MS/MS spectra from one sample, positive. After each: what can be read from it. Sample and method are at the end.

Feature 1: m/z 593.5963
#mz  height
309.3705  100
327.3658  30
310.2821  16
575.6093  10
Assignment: Tentative composition C38H77N2O2+. This scan alone may not settle the call. Much of the strong signal is not assigned to this ion. RT = 24.0 min

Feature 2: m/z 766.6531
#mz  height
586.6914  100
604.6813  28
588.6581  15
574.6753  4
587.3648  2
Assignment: Ion formula C46H88NO7+; adduct and structure open. This scan alone may not settle the call. Much of the strong signal is not assigned to this ion. RT = 23.5 min

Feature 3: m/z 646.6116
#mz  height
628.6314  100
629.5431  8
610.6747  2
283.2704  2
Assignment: Ion formula C42H80NO3+; adduct and structure open. This scan alone may not settle the call. Much of the strong signal is not assigned to this ion. RT = 23.7 min

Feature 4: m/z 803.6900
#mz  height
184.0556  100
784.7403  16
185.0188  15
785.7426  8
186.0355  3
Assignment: Tentative composition C46H94N2O6P+. What was isolated is the M+2 isotope of that ion. RT = 23.8 min

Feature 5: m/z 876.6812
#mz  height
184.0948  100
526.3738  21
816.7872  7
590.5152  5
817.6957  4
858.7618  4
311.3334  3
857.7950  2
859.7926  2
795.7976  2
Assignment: Tentative composition C52H95NO7P+. This scan alone may not settle the call. RT = 23.8 min

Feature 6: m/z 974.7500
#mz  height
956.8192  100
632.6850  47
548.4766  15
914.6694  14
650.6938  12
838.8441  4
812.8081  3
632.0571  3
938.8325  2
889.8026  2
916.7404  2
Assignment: Tentative composition C54H104NO13+. This scan alone may not settle the call. RT = 24.0 min

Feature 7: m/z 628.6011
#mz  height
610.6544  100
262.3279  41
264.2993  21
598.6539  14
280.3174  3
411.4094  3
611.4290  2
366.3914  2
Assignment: Likely inorganic or metal-containing ion. Estimated probability 0.80. RT = 23.7 min

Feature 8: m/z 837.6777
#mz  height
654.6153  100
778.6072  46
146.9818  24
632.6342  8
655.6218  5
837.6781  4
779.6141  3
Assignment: Probably SM 42:1;O2, C47H95N2O6P, as [M+Na]+. Estimated probability 0.82. RT = 23.6 min.
Fragment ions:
- m/z 837.6781 C47H95N2NaO6P+ precursor
- m/z 778.6072 C44H86NNaO6P+ (loss of C3H9N)
- m/z 632.6342 C42H82NO2+
- m/z 146.9818 C2H5NaO4P+

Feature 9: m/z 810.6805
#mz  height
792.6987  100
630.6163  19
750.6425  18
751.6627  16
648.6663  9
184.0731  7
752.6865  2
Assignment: Tentative composition C48H92NO8+. This scan alone may not settle the call. Much of the strong signal is not assigned to this ion. RT = 23.7 min

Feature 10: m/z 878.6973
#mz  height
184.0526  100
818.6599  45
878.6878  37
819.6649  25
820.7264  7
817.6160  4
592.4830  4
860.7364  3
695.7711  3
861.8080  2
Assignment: A weak lead: PC 44:3, C52H98NO8P, [M+H-H2O]+. This scan alone may not settle the call. Estimated probability 0.67. RT = 24.1 min

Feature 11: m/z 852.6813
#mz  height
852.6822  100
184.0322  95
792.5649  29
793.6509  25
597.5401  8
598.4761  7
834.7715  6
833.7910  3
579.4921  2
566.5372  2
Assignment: Ion formula C50H95NO7P+; adduct and structure open. This scan alone may not settle the call. RT = 24.1 min

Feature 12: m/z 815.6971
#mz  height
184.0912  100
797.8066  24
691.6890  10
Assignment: Ion formula C47H96N2O6P+; adduct and structure open. This scan alone may not settle the call. Much of the strong signal is not assigned to this ion. RT = 24.1 min

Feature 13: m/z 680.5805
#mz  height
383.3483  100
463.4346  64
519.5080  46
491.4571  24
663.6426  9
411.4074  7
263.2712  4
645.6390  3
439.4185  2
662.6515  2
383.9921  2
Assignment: Tentative composition C41H78NO6+. This scan alone may not settle the call. RT = 23.8 min

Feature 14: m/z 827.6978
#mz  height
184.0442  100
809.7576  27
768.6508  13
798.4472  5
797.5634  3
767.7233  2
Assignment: A weak lead: SM 43:2;O2, C48H95N2O6P, [M+H]+. This scan alone may not settle the call. Estimated probability 0.68. RT = 23.6 min

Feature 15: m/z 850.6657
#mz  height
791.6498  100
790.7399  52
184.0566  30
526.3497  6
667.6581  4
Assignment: Tentative composition C50H93NO7P+. This scan alone may not settle the call. RT = 23.9 min

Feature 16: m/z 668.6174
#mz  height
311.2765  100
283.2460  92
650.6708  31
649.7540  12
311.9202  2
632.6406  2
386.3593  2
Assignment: Tentative composition C41H82NO5+. This scan alone may not settle the call. Much of the strong signal is not assigned to this ion. RT = 23.8 min

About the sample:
Sample origin: Homo sapiens
Acquired on: LTQ Velos ETD
Clinical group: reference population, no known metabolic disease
Material: blood plasma
Method: LC-MS/MS lipidomics positive mode
Data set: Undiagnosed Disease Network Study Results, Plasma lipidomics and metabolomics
